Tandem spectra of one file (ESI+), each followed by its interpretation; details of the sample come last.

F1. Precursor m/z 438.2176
weak, 0-15%	87.0561 [C3H7N2O+], 101.0715 [C4H9N2O+], 130.0505 [C5H8NO3+], 130.0868 [C6H12NO2+], 159.0773 [C6H11N2O3+]
strong, 15-100%	70.0660 [C4H8N+], 72.0817 [C4H10N+], 74.0609 [C3H8NO+], 84.0452 [C4H6NO+], 84.0816 [C5H10N+], 86.0972 [C5H12N+], 88.0401 [C3H6NO2+], 102.0557 [C4H8NO2+], 110.0720 [C5H8N3+], 116.0712 [C5H10NO2+], 129.1028 [C6H13N2O+], 136.0763 [C8H10NO+], 138.0556 [C7H8NO2+], 144.0662 [C6H10NO3+], 156.0773 [C6H10N3O2+], 187.1448 [C9H19N2O2+], 189.0878 [C7H13N2O4+]
Annotation: Likely formula C20H31N5O4S ([M+H]+, ion C20H32N5O4S+). Retention time: 442 s.
Structure candidates for C20H31N5O4S [M+H]+, most likely first: CC1(C)SC(CNC(=O)C(N)c2ccccc2)NC1C(=O)NC(CCCN)C(=O)O (in silico) 0.11; something else 0.89

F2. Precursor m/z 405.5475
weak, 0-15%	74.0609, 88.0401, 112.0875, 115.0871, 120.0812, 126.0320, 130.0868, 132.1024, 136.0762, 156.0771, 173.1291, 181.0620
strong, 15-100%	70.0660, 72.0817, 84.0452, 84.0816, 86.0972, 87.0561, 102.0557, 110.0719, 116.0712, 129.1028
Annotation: By mass alone: 156.0771 C6H10N3O2+, 120.0812 C8H10N+, 116.0712 C5H10NO2+, 115.0871 C5H11N2O+, 102.0557 C4H8NO2+, 88.0401 C3H6NO2+, 87.0561 C3H7N2O+, 86.0972 C5H12N+, 84.0816 C5H10N+, 84.0452 C4H6NO+, 74.0609 C3H8NO+, 72.0817 C4H10N+, 70.0660 C4H8N+. Often a marker: 86.0972 (leucine or isoleucine immonium), 84.0816 (lysine or pipecolate immonium), 84.0452 (glutamate or glutamine fragment); isomers are possible. No formula scored well. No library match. Retention time: 444 s.

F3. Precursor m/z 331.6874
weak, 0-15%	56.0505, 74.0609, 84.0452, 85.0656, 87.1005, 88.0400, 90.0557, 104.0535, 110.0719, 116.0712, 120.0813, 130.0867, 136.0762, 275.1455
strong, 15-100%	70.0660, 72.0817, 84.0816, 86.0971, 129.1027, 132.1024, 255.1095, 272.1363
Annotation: By mass alone: 120.0813 C8H10N+, 116.0712 C5H10NO2+, 88.0400 C3H6NO2+, 86.0971 C5H12N+, 84.0816 C5H10N+, 84.0452 C4H6NO+, 72.0817 C4H10N+, 70.0660 C4H8N+, 56.0505 C3H6N+. Often a marker: 86.0971 (leucine or isoleucine immonium), 84.0816 (lysine or pipecolate immonium), 70.0660 (proline immonium); isomers are possible. No formula scored well. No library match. Retention time: 445 s.

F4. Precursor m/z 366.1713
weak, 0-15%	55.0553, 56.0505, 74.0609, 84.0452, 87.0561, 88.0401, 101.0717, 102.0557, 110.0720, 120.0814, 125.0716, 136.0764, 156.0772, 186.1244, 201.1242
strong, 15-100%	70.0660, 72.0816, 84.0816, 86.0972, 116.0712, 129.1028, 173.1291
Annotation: By mass alone: 120.0814 C8H10N+, 116.0712 C5H10NO2+, 102.0557 C4H8NO2+, 101.0717 C4H9N2O+, 88.0401 C3H6NO2+, 86.0972 C5H12N+, 84.0816 C5H10N+, 84.0452 C4H6NO+, 74.0609 C3H8NO+, 72.0816 C4H10N+, 70.0660 C4H8N+, 55.0553 C4H7+. Often a marker: 86.0972 (leucine or isoleucine immonium), 84.0816 (lysine or pipecolate immonium), 70.0660 (proline immonium); isomers are possible. No formula scored well. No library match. Retention time: 445 s.

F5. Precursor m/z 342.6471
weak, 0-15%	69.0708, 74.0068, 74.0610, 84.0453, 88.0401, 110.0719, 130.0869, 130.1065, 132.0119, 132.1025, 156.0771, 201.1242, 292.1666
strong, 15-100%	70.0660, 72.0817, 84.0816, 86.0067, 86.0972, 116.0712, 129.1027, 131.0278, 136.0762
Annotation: By mass alone: 116.0712 C5H10NO2+, 88.0401 C3H6NO2+, 86.0972 C5H12N+, 84.0816 C5H10N+, 84.0453 C4H6NO+, 72.0817 C4H10N+, 70.0660 C4H8N+. Often a marker: 86.0972 (leucine or isoleucine immonium), 84.0816 (lysine or pipecolate immonium), 70.0660 (proline immonium); isomers are possible. No formula scored well. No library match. Retention time: 447 s.

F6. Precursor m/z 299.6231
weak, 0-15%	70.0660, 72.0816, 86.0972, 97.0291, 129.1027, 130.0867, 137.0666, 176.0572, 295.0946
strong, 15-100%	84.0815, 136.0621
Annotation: By mass alone: 97.0291 C5H5O2+, 84.0815 C5H10N+. Often a marker: 84.0815 (lysine or pipecolate immonium); isomers are possible. No formula scored well. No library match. Retention time: 448 s.

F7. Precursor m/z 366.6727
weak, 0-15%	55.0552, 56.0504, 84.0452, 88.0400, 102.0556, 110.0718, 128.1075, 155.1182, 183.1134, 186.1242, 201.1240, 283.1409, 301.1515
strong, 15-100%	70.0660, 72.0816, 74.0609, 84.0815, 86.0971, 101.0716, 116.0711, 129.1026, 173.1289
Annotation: By mass alone: 116.0711 C5H10NO2+, 110.0718 C5H8N3+, 102.0556 C4H8NO2+, 101.0716 C4H9N2O+, 88.0400 C3H6NO2+, 86.0971 C5H12N+, 84.0815 C5H10N+, 84.0452 C4H6NO+, 74.0609 C3H8NO+, 72.0816 C4H10N+, 70.0660 C4H8N+, 56.0504 C3H6N+, 55.0552 C4H7+. Often a marker: 86.0971 (leucine or isoleucine immonium), 84.0815 (lysine or pipecolate immonium), 70.0660 (proline immonium); isomers are possible. No formula scored well. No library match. Retention time: 448 s.

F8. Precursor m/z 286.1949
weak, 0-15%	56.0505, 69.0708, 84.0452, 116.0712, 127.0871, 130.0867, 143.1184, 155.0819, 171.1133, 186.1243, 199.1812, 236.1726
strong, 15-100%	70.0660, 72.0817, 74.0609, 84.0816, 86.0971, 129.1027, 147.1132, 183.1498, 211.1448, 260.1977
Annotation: By mass alone: 86.0971 C5H12N+, 84.0816 C5H10N+, 84.0452 C4H6NO+, 74.0609 C3H8NO+, 72.0817 C4H10N+, 70.0660 C4H8N+, 69.0708 C5H9+, 56.0505 C3H6N+. Often a marker: 86.0971 (leucine or isoleucine immonium), 84.0816 (lysine or pipecolate immonium), 70.0660 (proline immonium); isomers are possible. Formula candidates: C14H28N3OS+, score 0.14. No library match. Retention time: 450 s.

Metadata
Organism: Mus musculus
Acquired on: Q-Exactive
Study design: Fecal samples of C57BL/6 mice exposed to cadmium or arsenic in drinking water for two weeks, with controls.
This injection: strain: C57BL/6; material: feces; method: nanoLC Q-Exactive positive DDA; time: 2 weeks exposure; medium: drinking water
Study: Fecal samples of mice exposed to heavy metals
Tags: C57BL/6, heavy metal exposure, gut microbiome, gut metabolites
